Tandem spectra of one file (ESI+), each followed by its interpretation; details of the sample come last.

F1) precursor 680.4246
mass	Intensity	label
87.045	0.048	C4H7O2+
89.060	0.074	C4H9O2+
95.016	0.143	C2H7O2S+
103.076	1.000	C5H11O2+
104.079	0.047
115.075	0.035
117.091	0.058	C6H13O2+
121.032	0.047	C4H9O2S+
133.086	0.049	C6H13O3+
135.047	0.035
145.068	0.038
147.047	0.389	C6H11O2S+
147.101	0.342	C7H15O3+
159.102	0.030
165.058	0.060	C6H13O3S+
191.073	0.220	C8H15O3S+
235.100	0.100
680.424	0.103	C30H66NO13S+ precursor
Annotation: Best ion formula, uncertain: C30H66NO13S+. Confidence 0.75. Eluted at 3.1 min.

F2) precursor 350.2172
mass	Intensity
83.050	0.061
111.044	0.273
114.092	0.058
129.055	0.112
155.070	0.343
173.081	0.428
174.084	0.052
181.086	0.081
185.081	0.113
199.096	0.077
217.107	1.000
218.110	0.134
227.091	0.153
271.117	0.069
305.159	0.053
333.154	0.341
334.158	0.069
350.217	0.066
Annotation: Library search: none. Formula candidates: C16H32NO7+ 0.18. Eluted at 3.1 min.

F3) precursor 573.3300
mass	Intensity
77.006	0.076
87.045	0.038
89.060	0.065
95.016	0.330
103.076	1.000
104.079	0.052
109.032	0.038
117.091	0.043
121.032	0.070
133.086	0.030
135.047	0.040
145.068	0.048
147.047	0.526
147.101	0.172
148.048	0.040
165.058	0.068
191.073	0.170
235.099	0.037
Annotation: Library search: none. Formula candidates: C26H53O11S+ 0.17. Low-mass fragments fit 89.060 C4H9O2+. Eluted at 3.1 min.

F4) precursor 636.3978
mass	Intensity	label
87.045	0.038
89.060	0.066	C4H9O2+
95.016	0.118	C2H7O2S+
103.076	1.000	C5H11O2+
104.079	0.047
117.091	0.054	C6H13O2+
121.032	0.053	C4H9O2S+
133.086	0.041	C6H13O3+
135.047	0.036
145.068	0.034
147.047	0.393	C6H11O2S+
147.101	0.373	C7H15O3+
148.105	0.032
165.058	0.058	C6H13O3S+
189.094	0.030
191.073	0.216	C8H15O3S+
235.099	0.097
636.398	0.087	C28H62NO12S+ precursor
Annotation: Best ion formula, uncertain: C28H62NO12S+. Confidence 0.52. Eluted at 3.1 min.

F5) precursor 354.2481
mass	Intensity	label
85.065	0.142	C5H9O+
87.045	0.306	C4H7O2+
89.060	0.241	C4H9O2+
95.016	0.107
100.076	0.093
101.060	0.042	C5H9O2+
103.076	1.000	C5H11O2+
104.079	0.062
117.091	0.032
129.091	0.214	C7H13O2+
133.086	0.152	C6H13O3+
144.102	0.093
147.047	0.087
147.101	0.282	C7H15O3+
173.117	0.086	C9H17O3+ (loss of C7H19NO4)
177.112	0.037
193.097	0.051
354.248	0.103	C16H36NO7+ precursor
Annotation: Likely formula C16H32O7 ([M+NH4]+, ion C16H36NO7+). Class: Organooxygen compounds. A better scan would help confirm this. Confidence 0.81. Eluted at 3.2 min.

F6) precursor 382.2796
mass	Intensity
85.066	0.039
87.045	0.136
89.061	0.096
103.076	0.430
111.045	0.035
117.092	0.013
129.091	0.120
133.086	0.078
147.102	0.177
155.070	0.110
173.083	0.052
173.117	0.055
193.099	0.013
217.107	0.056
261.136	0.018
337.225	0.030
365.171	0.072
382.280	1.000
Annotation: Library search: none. Formula candidates: C18H40NO7+ 0.58. Under C18H40NO7+: fragment formulas: 337.225 C16H33O7+, 173.117 C9H17O3+, 173.083 C8H13O4+, 147.102 C7H15O3+, 133.086 C6H13O3+, 129.091 C7H13O2+, 111.045 C6H7O2+, 103.076 C5H11O2+, 89.061 C4H9O2+, 87.045 C4H7O2+, 85.066 C5H9O+. Eluted at 3.1 min.

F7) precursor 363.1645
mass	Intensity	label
83.050	0.047	C5H7O+
89.060	0.024
101.060	0.076	C5H9O2+
111.044	0.242	C6H7O2+
129.055	0.091	C6H9O3+
149.071	0.020
155.070	0.478
156.074	0.039
173.081	1.000	C8H13O4+ (loss of C8H14O5)
174.084	0.105
193.097	0.021
199.096	0.036
217.107	0.529	C10H17O5+ (loss of C6H10O4)
218.110	0.072
259.107	0.030
345.154	0.020
Annotation: Tentatively O=C(O)CCCCC(=O)OCCOCCOC(=O)CCCCC(=O)O (C16H26O9, [M+H]+). Class: Carboxylic acids and derivatives. Confidence 0.57. Eluted at 3.2 min.
Chance of each structure for C16H26O9 [M+H]+: O=C(O)CCCCC(=O)OCCOCCOC(=O)CCCCC(=O)O 0.57; not listed 0.43

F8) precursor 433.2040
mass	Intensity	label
83.050	0.065	C5H7O+
111.044	0.150	C6H7O2+
114.092	0.095
123.092	0.083
124.095	0.032
127.075	0.043	C7H11O2+
129.055	0.045	C6H9O3+
149.071	0.092
150.074	0.028
155.070	1.000
156.074	0.101
158.117	0.083
167.081	0.035
173.081	0.214	C8H13O4+
199.096	0.024
217.107	0.151	C10H17O5+
219.076	0.022
389.170	0.071
Annotation: Tentatively 1,4,7,14,17,20-hexaoxacyclohexacosane-8,13,21,26-tetrone, O=C1CCCCC(=O)OCCOCCOC(=O)CCCCC(=O)OCCOCCO1 (C20H32O10, [M+H]+). Class: Carboxylic acids and derivatives. Confidence 0.64. Eluted at 3.1 min.
Chance of each structure for C20H32O10 [M+H]+: 1,4,7,14,17,20-hexaoxacyclohexacosane-8,13,21,26-tetrone, O=C1CCCCC(=O)OCCOCCOC(=O)CCCCC(=O)OCCOCCO1 0.64; not listed 0.36

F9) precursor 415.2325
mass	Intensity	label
83.086	0.064	C6H11+
100.076	0.094	C5H10NO+
107.070	0.048	C4H11O3+
123.092	1.000	C7H11N2+
124.095	0.088
149.071	0.397	C8H9N2O+
167.081	0.732	C8H11N2O2+
168.085	0.070
219.076	0.058	C11H11N2O3+ (loss of C11H20N2O)
233.092	0.040	C12H13N2O3+ (loss of C10H18N2O)
248.139	0.058	C13H18N3O2+ (loss of C9H13NO2)
288.029	0.056
289.036	0.078
297.134	0.139	C16H17N4O2+ (loss of C6H14O2)
315.145	0.537	C16H19N4O3+ (loss of C6H12O)
316.148	0.128
339.154	0.067
370.223	0.110
Annotation: Best ion formula, uncertain: C22H31N4O4+. Confidence 0.78. Eluted at 3.2 min.

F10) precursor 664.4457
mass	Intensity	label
87.045	0.028
89.060	0.160	C4H9O2+
103.076	1.000	C5H11O2+
104.079	0.076
117.091	0.049	C6H13O2+
133.086	0.115	C6H13O3+
147.101	0.314	C7H15O3+
148.107	0.033
149.073	0.035
177.114	0.034
193.097	0.123
664.447	0.363	C30H66NO14+ precursor
Annotation: Likely formula C30H62O14 ([M+NH4]+, ion C30H66NO14+). A better scan would help confirm this. Confidence 0.89. Eluted at 3.2 min.

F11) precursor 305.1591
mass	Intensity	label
83.050	0.095	C5H7O+
89.060	0.068	C4H9O2+
101.060	0.055	C5H9O2+
111.044	0.169	C6H7O2+ (loss of C8H18O5)
114.092	0.069
123.092	0.059
127.075	0.060	C7H11O2+ (loss of C7H14O5)
129.055	0.075	C6H9O3+ (loss of C8H16O4)
149.071	0.055
155.070	1.000
156.073	0.109
158.118	0.067
173.081	0.426	C8H13O4+ (loss of C6H12O3)
174.084	0.048
193.097	0.034
217.107	0.198	C10H17O5+ (loss of C4H8O2)
261.133	0.063	C12H21O6+ (loss of C2H4O)
305.159	0.150	C14H25O7+ precursor
Annotation: Likely formula C14H24O7 ([M+H]+, ion C14H25O7+). Confidence 0.87. Eluted at 3.1 min.
Chance of each structure: 1,4,7,10,13-pentaoxacyclononadecane-14,19-dione, O=C1CCCCC(=O)OCCOCCOCCOCCO1 as [M+H]+ 0.37; bis[2-(2-hydroxyethoxy)ethyl] hexanedioate, O=C(CCCCC(=O)OCCOCCO)OCCOCCO as [M+H-H2O]+ 0.08; not listed 0.55

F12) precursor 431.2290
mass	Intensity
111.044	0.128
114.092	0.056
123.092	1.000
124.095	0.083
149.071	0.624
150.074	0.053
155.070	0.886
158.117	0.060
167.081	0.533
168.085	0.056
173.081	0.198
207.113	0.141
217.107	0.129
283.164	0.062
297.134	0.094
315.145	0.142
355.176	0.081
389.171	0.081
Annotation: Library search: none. Formula candidates: C22H31N4O5+ 0.13. Eluted at 3.2 min.

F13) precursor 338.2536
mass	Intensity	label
85.065	0.155	C5H9O+
87.045	0.393	C4H7O2+
88.048	0.033
89.060	0.352	C4H9O2+
103.076	1.000	C5H11O2+
104.079	0.110
114.092	0.106
117.092	0.037
123.092	0.035
129.091	0.122	C7H13O2+
133.086	0.143	C6H13O3+
147.101	0.143	C7H15O3+ (loss of C9H21NO3)
149.071	0.084
155.070	0.035
158.117	0.055	C8H16NO2+ (loss of C8H20O4)
173.117	0.027
177.112	0.038
338.253	0.122	C16H36NO6+ precursor
Annotation: Best ion formula, uncertain: C16H36NO6+. Confidence 0.57. Eluted at 3.1 min.
Chance of each structure for C16H32O6 [M+NH4]+: C=CCOCCOCCOCCOCCOCCOC(C)C 0.13; C=CCOCCOCCOCCOCCOCCOCCC (in silico) 0.09; not listed 0.78

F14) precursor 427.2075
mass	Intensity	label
89.060	0.105	C4H9O2+
101.060	0.065	C5H9O2+
111.044	0.202	C6H7O2+
129.055	0.082	C6H9O3+
149.071	0.106	C8H9N2O+
155.070	0.250
173.081	0.625	C8H13O4+
175.086	0.562	C10H11N2O+
176.090	0.066
193.097	1.000	C10H13N2O2+
194.100	0.127
217.107	0.396	C10H17O5+
218.110	0.072
237.123	0.366	C12H17N2O3+ (loss of C8H14O5)
238.126	0.069
299.160	0.189	C14H23N2O5+ (loss of C6H8O3)
409.197	0.117	C20H29N2O7+ (loss of H2O)
427.205	0.153	C20H31N2O8+ precursor
Annotation: Likely formula C20H30N2O8 ([M+H]+, ion C20H31N2O8+). Confidence 0.86. Eluted at 3.1 min.

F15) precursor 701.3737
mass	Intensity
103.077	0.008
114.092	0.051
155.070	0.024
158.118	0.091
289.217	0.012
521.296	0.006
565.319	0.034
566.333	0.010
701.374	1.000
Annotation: Best ion formula, uncertain: C30H62KO15+. Another ion of the same compound would help confirm this. Eluted at 3.2 min.

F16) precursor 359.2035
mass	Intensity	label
317.157	0.109	C13H26NaO7+ (loss of C3H6)
318.160	0.019
359.204	1.000	C16H32NaO7+ precursor
Annotation: Likely formula C16H32O7 ([M+Na]+, ion C16H32NaO7+). A better scan would help confirm this. Confidence 0.75. Eluted at 3.1 min.
Chance of each structure for C16H32O7 [M+Na]+: C=CCOCCOCCOCCOCCOCCOCCOC 0.20; not listed 0.80

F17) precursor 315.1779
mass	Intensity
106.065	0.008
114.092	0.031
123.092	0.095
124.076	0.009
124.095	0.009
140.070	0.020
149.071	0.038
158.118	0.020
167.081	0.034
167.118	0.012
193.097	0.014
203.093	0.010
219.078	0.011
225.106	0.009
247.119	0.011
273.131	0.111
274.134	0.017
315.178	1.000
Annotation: Ion formula C14H28NaO6+; adduct and structure open. Another ion of the same compound would help confirm this. Eluted at 3.1 min.

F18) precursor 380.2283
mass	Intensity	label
85.065	0.165	C5H9O+
87.045	0.372	C4H7O2+
89.060	0.227	C4H9O2+
103.076	1.000	C5H11O2+
111.044	0.139	C6H7O2+
129.055	0.053	C6H9O3+
129.091	0.143	C7H13O2+
133.086	0.101	C6H13O3+
147.101	0.216	C7H15O3+
155.070	0.269
173.081	0.807	C8H13O4+
174.084	0.088
217.107	0.540	C10H17O5+ (loss of C7H17NO3)
218.110	0.069
235.117	0.045	C10H19O6+ (loss of C7H15NO2)
261.133	0.048	C12H21O6+ (loss of C5H13NO2)
335.207	0.045	C16H31O7+ (loss of CH3NO)
345.154	0.068
Annotation: Best ion formula, uncertain: C17H34NO8+. A better scan would help confirm this. Confidence 0.72. Eluted at 3.2 min.

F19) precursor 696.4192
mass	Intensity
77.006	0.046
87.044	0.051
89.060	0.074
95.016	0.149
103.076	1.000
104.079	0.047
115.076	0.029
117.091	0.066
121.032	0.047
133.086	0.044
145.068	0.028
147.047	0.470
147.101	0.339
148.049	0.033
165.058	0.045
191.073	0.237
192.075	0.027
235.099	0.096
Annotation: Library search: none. No formula scored well. Low-mass fragments fit 89.060 C4H9O2+, 87.044 C4H7O2+. Eluted at 3.2 min.

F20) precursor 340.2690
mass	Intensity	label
89.060	0.328	C4H9O2+
95.016	0.111
103.076	1.000	C5H11O2+
114.092	0.150
123.092	0.110
131.107	0.098	C7H15O2+
133.086	0.173	C6H13O3+
147.047	0.075
147.101	0.303	C7H15O3+ (loss of C9H23NO3)
149.073	0.156
155.071	0.078
158.117	0.125	C8H16NO2+ (loss of C8H22O4)
171.086	0.052
193.097	0.088
243.071	0.067
253.169	0.054
295.210	0.072	C14H31O6+ (loss of C2H7N)
340.269	0.725	C16H38NO6+ precursor
Annotation: Likely formula C16H34O6 ([M+NH4]+, ion C16H38NO6+). Confidence 0.75. Eluted at 3.2 min.
Chance of each structure for C16H34O6 [M+NH4]+: CCCCCOCCOCCOCCOCCOCCOC 0.14; CC(C)OCCOCCOCCOCCOCCOC(C)C 0.05; CCC(C)COCCOCCOCCOCCOCCOC 0.04; not listed 0.77

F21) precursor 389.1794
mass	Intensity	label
83.050	0.105	C5H7O+
99.044	0.044	C5H7O2+
101.060	0.042	C5H9O2+
111.044	0.181	C6H7O2+
113.060	0.033
114.092	0.074
127.075	0.060	C7H11O2+
129.055	0.066	C6H9O3+
149.023	0.352	C8H5O3+
155.070	1.000
156.074	0.104
158.117	0.086
167.034	0.034
173.081	0.329	C8H13O4+
217.107	0.131	C10H17O5+ (loss of C8H12O4)
261.133	0.039
345.154	0.045	C16H25O8+ (loss of C2H4O)
389.178	0.235	C18H29O9+ precursor
Annotation: Tentatively 1,4,7,14,17-pentaoxacyclotricosane-8,13,18,23-tetrone, O=C1CCCCC(=O)OCCOC(=O)CCCCC(=O)OCCOCCO1 (C18H28O9, [M+H]+). Confidence 0.65. Eluted at 3.2 min.
Chance of each structure for C18H28O9 [M+H]+: 1,4,7,14,17-pentaoxacyclotricosane-8,13,18,23-tetrone, O=C1CCCCC(=O)OCCOC(=O)CCCCC(=O)OCCOCCO1 0.65; not listed 0.35

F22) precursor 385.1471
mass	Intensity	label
87.045	0.015	C4H7O2+
89.060	0.060	C4H9O2+
103.076	0.067	C5H11O2+
104.080	0.006
114.092	0.015
117.091	0.006	C6H13O2+
123.092	0.010
133.086	0.033	C6H13O3+
147.101	0.021	C7H15O3+
149.071	0.013
152.072	0.009
158.117	0.015
177.112	0.008	C8H17O4+
193.100	0.009
219.077	0.008
257.101	0.024
259.075	0.028
385.146	1.000	C16H26NaO9+ precursor
Annotation: Likely formula C16H26O9 ([M+Na]+, ion C16H26NaO9+). Another ion of the same compound would help confirm this. Confidence 0.72. Eluted at 3.2 min.

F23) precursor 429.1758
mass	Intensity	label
89.060	0.177
107.070	0.189	C4H11O3+
123.092	0.101	C7H11N2+
149.071	1.000	C8H9N2O+
150.074	0.094
167.081	0.054	C8H11N2O2+
175.050	0.060	C9H7N2O2+
193.097	0.305	C10H13N2O2+
194.100	0.044
219.076	0.473	C11H11N2O3+
220.079	0.067
255.133	0.085
281.113	0.076	C13H17N2O5+ (loss of C8H8N2O)
323.113	0.253	C17H15N4O3+ (loss of C4H10O3)
324.116	0.054
341.123	0.043	C17H17N4O4+ (loss of C4H8O2)
367.140	0.058	C19H19N4O4+ (loss of C2H6O2)
429.173	0.324	C21H25N4O6+ precursor
Annotation: Best ion formula, uncertain: C21H25N4O6+. Confidence 0.56. Eluted at 3.2 min.
Chance of each structure for C21H24N4O6 [M+H]+: Cc1ccc(NC(=O)Nc2ccc(C)c(NC(=O)OCCOCCO)c2)cc1N=C=O (in silico) 0.14; not listed 0.86

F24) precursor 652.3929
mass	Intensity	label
77.006	0.058	C2H5OS+
87.045	0.042	C4H7O2+
89.060	0.061	C4H9O2+
95.016	0.146	C2H7O2S+
103.076	1.000	C5H11O2+
104.079	0.052
117.091	0.062	C6H13O2+
121.032	0.040	C4H9O2S+
133.086	0.037
135.047	0.035
145.068	0.032
147.047	0.452	C6H11O2S+
147.101	0.293	C7H15O3+
148.049	0.035
165.058	0.031
189.094	0.030
191.073	0.217	C8H15O3S+
235.099	0.086
Annotation: Best ion formula, uncertain: C28H62NO13S+. Confidence 0.53. Eluted at 3.1 min.

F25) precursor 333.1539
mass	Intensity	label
83.050	0.113	C5H7O+
87.045	0.083	C4H7O2+
89.060	0.070	C4H9O2+
101.060	0.069	C5H9O2+
111.044	0.381	C6H7O2+
114.092	0.096
123.092	0.067
127.075	0.050	C7H11O2+
129.055	0.162	C6H9O3+
155.070	1.000
158.117	0.059
173.081	0.546	C8H13O4+ (loss of C7H12O4)
181.086	0.053	C10H13O3+ (loss of C5H12O5)
199.096	0.057	C10H15O4+ (loss of C5H10O4)
217.107	0.428	C10H17O5+ (loss of C5H8O3)
218.110	0.046
227.091	0.080	C11H15O5+ (loss of C4H10O3)
261.133	0.313	C12H21O6+ (loss of C3H4O2)
Annotation: Likely formula C15H24O8 ([M+H]+, ion C15H25O8+). Confidence 0.77. Eluted at 3.1 min.

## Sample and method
Sample origin: Homo sapiens
Acquired on: Q Exactive
Study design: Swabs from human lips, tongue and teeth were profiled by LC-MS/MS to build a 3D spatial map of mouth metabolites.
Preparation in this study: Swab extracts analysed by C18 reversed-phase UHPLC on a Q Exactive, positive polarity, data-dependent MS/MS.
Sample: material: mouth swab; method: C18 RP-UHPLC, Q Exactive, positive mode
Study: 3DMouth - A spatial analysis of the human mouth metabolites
